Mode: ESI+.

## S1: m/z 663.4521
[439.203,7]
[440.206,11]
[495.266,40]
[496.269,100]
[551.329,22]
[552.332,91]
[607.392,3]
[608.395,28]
Assigned ions: 551.329 C34H48O4P+, 495.266 C30H40O4P+. [M+H]+ of C42H63O4P, probably Tris(2,4-di-tert-butylphenyl)phosphate, CC(C)(C)c1ccc(OP(=O)(Oc2ccc(C(C)(C)C)cc2C(C)(C)C)Oc2ccc(C(C)(C)C)cc2C(C)(C)C)c(C(C)(C)C)c1. Eluted at 1268 s.

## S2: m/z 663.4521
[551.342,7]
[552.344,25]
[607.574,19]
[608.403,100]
Ion formula C42H64O4P+; adduct and structure open. A better scan would help confirm this. Eluted at 1268 s.

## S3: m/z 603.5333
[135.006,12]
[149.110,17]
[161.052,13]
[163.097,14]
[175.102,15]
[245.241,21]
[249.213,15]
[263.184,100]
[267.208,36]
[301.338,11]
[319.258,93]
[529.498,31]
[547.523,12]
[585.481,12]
Fragment formulas: 529.498 C36H65O2+, 163.097 C7H15O4+. Tentative composition C39H71O4+. Some main peaks are unassigned, so the spectrum may be mixed. Eluted at 1273 s.

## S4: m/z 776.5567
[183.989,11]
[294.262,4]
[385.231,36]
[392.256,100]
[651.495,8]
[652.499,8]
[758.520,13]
Ion formula C45H79NO7P+; adduct and structure open. Class: Glycerophospholipids. A better scan would help confirm this. Eluted at 1281 s.

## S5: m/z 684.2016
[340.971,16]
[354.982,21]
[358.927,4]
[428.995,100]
Reads as siloxane background ion. A better scan would help confirm this. Eluted at 1289 s.

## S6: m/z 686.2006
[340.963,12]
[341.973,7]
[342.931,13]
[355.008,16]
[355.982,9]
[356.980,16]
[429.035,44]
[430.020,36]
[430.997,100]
Reads as siloxane background ion. A better scan would help confirm this. Eluted at 1290 s.

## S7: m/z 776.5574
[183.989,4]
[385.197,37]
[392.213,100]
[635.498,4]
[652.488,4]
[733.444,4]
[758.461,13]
Ion formula C45H79NO7P+; adduct and structure open. A better scan would help confirm this. Eluted at 1292 s.

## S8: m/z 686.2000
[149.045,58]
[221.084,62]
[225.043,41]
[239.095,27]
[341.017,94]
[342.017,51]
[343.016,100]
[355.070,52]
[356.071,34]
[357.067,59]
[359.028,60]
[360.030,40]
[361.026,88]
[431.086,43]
Low-mass fragments fit 149.045 C5H9O5+. No formula scored well. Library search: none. Eluted at 1300 s.

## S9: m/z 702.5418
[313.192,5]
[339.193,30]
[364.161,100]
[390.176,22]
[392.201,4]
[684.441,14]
Ion formula C39H77NO7P+; adduct and structure open. A better scan would help confirm this. Eluted at 1302 s.

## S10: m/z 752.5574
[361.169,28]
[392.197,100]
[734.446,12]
Tentative composition C43H79NO7P+. Another ion of the same compound would help confirm this. Eluted at 1304 s.

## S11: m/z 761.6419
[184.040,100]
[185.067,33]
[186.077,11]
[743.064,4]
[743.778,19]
Tentative composition C43H88N2O6P+. The selected precursor is its M+2 isotope peak. Eluted at 1320 s.

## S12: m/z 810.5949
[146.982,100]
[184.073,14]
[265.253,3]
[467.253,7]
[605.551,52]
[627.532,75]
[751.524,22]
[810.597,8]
Neutral losses: C3H9N to 751.524. Tentative composition C44H86NNaO8P+. A better scan would help confirm this. Eluted at 1323 s.

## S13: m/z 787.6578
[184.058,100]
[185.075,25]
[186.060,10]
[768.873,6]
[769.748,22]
Tentative composition C45H90N2O6P+. The selected precursor is its M+2 isotope peak. Eluted at 1329 s.

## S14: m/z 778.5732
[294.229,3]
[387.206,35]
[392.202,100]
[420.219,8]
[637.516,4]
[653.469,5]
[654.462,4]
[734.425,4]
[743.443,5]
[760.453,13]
Ion formula C45H81NO7P+; adduct and structure open. A better scan would help confirm this. Eluted at 1339 s.

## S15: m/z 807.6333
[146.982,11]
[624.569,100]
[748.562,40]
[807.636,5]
Neutral losses: C3H9N to 748.562. Peaks explained: 748.562 C42H80NNaO6P+, 146.982 C2H5NaO4P+. A weak lead: SM 40:2;O2, C45H89N2O6P, [M+Na]+. Eluted at 1341 s.

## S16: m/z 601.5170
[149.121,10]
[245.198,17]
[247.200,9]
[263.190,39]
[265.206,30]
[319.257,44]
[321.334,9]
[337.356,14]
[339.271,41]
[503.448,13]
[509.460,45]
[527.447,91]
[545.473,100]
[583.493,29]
Tentative composition C39H69O4+. A better scan would help confirm this. Eluted at 1343 s.

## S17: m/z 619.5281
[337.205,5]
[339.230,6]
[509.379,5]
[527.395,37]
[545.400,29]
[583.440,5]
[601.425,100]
Ion formula C39H71O5+; adduct and structure open. A better scan would help confirm this. Some main peaks are unassigned, so the spectrum may be mixed. Eluted at 1345 s.

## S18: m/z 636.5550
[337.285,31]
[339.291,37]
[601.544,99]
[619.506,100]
Ion formula C39H74NO5+; adduct and structure open. Class: Glycerolipids. A better scan would help confirm this. Eluted at 1351 s.

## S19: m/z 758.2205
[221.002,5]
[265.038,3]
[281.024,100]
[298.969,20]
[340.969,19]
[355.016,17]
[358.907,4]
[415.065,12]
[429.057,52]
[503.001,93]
Reads as siloxane background ion. A better scan would help confirm this. Eluted at 1353 s.

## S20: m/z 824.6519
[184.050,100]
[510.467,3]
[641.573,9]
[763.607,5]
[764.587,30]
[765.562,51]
Tentative composition C48H91NO7P+. A better scan would help confirm this. Eluted at 1354 s.

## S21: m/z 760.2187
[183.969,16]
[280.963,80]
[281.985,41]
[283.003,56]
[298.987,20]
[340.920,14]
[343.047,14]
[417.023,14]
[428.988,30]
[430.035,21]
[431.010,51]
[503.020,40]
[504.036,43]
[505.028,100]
Reads as siloxane background ion. A better scan would help confirm this. Eluted at 1355 s.

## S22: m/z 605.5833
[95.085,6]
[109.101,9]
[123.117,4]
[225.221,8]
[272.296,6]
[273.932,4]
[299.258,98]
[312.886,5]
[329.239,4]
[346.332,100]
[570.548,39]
Neutral losses: H2O + NH3 to 570.548. Low-mass fragments fit 109.101 C8H13+, 95.085 C7H11+. No formula scored well. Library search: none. Eluted at 1356 s.

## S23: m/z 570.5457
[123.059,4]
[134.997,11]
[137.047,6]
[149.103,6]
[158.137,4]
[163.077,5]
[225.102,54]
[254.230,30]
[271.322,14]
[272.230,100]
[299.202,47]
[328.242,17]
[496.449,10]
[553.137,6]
Tentative composition C35H72NO4+. A better scan would help confirm this. Some main peaks are unassigned, so the spectrum may be mixed. Eluted at 1357 s.

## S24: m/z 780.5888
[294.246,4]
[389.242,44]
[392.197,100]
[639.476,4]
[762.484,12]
Ion formula C45H83NO7P+; adduct and structure open. A better scan would help confirm this. Eluted at 1359 s.

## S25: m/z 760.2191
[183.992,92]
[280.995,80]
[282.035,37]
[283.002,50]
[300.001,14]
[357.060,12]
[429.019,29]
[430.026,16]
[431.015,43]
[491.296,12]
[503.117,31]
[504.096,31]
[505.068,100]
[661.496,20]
Reads as siloxane background ion. A better scan would help confirm this. Eluted at 1364 s.

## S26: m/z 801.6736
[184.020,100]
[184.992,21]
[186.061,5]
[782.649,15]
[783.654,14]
Tentative composition C46H92N2O6P+. The selected precursor is its M+2 isotope peak. Eluted at 1366 s.

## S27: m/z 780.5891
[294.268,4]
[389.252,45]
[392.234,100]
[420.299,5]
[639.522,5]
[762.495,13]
A weak lead: PE 40:3, C45H84NO8P, [M+H-H2O]+. A better scan would help confirm this. Eluted at 1368 s.

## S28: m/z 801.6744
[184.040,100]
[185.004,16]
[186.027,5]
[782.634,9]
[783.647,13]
A weak lead: SM 41:2;O2, C46H91N2O6P, [M+H]+. The selected precursor is its M+2 isotope peak. Eluted at 1377 s.

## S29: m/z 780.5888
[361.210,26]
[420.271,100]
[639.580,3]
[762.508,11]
Tentative composition C45H83NO7P+. A better scan would help confirm this. Eluted at 1379 s.

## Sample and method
Sample origin: Homo sapiens
Mass spectrometer: LTQ Velos ETD
Sample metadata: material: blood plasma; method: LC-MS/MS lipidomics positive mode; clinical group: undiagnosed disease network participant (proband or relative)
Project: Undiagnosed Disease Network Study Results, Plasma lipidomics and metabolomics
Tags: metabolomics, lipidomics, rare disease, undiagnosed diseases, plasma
